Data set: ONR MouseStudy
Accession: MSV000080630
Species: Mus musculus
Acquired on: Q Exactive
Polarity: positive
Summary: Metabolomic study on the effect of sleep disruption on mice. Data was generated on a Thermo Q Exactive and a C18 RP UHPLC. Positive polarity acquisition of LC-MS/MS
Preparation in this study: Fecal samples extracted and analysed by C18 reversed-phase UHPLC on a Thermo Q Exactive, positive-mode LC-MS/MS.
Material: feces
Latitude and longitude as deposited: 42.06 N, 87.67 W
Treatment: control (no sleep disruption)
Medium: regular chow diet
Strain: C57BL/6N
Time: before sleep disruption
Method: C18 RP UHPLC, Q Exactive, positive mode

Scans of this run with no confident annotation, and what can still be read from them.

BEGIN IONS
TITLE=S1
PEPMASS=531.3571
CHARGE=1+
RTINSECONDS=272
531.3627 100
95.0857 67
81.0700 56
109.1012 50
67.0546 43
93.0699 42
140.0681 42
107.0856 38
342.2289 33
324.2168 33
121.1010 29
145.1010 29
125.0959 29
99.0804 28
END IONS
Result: Low-mass fragments fit 145.1010 C11H13+, 109.1012 C8H13+, 107.0856 C8H11+, 95.0857 C7H11+, 93.0699 C7H9+, 81.0700 C6H9+, 67.0546 C5H7+.

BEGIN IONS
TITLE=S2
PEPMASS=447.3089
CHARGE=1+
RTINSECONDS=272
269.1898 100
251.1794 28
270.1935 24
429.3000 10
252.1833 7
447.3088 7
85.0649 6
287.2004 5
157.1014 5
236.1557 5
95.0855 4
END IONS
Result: C27H43O5+; most likely C27H42O5 as [M+H]+. No structure assigned. (p = 0.85).
Fragment ions: 85.0649 C5H9O+; 95.0855 C7H11+; 157.1014 C12H13+; 269.1898 C19H25O+; 287.2004 C19H27O2+; 429.3000 C27H41O4+; 447.3088 precursor

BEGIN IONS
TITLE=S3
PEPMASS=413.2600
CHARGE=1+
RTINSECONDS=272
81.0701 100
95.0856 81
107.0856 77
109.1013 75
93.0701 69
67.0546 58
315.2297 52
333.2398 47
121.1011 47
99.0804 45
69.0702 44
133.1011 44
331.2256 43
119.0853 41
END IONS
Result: Low-mass fragments fit 119.0853 C9H11+, 109.1013 C8H13+, 107.0856 C8H11+, 95.0856 C7H11+, 93.0701 C7H9+, 81.0701 C6H9+, 69.0702 C5H9+, 67.0546 C5H7+.

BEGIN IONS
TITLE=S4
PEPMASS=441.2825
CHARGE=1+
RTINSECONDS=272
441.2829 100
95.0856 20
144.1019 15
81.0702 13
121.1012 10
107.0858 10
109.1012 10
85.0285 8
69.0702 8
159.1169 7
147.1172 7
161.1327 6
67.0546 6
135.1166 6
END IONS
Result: Low-mass fragments fit 161.1327 C12H17+, 159.1169 C12H15+, 147.1172 C11H15+, 135.1166 C10H15+, 109.1012 C8H13+, 107.0858 C8H11+, 95.0856 C7H11+, 85.0285 C4H5O2+, 81.0702 C6H9+, 69.0702 C5H9+, 67.0546 C5H7+.

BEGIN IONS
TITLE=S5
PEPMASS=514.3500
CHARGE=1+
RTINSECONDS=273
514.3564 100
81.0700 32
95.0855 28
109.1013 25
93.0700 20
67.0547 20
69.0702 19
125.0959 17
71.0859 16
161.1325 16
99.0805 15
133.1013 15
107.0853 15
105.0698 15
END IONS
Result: Best ion formula, uncertain: C31H48NO5+. A better scan would help confirm this. (p = 0.86).
Fragment ions: 67.0547 C5H7+; 69.0702 C5H9+; 71.0859 C5H11+; 81.0700 C6H9+; 93.0700 C7H9+; 95.0855 C7H11+; 99.0805 C6H11O+; 105.0698 C8H9+; 107.0853 C8H11+; 109.1013 C8H13+; 125.0959 C8H13O+; 161.1325 C12H17+; 514.3564 precursor

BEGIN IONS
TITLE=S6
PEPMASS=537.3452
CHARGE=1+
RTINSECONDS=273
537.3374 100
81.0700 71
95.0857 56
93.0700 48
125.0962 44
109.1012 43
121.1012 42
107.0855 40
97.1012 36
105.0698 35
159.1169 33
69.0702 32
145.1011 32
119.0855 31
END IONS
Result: Low-mass fragments fit 159.1169 C12H15+, 145.1011 C11H13+, 119.0855 C9H11+, 109.1012 C8H13+, 107.0855 C8H11+, 105.0698 C8H9+, 97.1012 C7H13+, 95.0857 C7H11+, 93.0700 C7H9+, 81.0700 C6H9+, 69.0702 C5H9+.

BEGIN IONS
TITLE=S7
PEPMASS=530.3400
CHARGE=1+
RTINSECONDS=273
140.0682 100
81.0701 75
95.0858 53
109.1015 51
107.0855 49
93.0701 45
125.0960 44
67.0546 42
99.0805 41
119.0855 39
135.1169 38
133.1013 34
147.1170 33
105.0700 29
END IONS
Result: Low-mass fragments fit 147.1170 C11H15+, 135.1169 C10H15+, 119.0855 C9H11+, 109.1015 C8H13+, 107.0855 C8H11+, 105.0700 C8H9+, 95.0858 C7H11+, 93.0701 C7H9+, 81.0701 C6H9+, 67.0546 C5H7+.

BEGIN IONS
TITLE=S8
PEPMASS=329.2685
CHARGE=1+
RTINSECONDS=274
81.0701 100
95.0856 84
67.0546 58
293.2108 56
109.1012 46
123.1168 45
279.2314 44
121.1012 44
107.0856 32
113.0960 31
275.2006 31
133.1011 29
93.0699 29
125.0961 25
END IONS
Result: C19H37O4+; most likely C19H36O4 as [M+H]+. No structure assigned. (p = 0.82).
Fragment ions: 67.0546 C5H7+; 81.0701 C6H9+; 93.0699 C7H9+; 95.0856 C7H11+; 107.0856 C8H11+; 109.1012 C8H13+; 113.0960 C7H13O+; 123.1168 C9H15+; 125.0961 C8H13O+; 279.2314 C18H31O2+
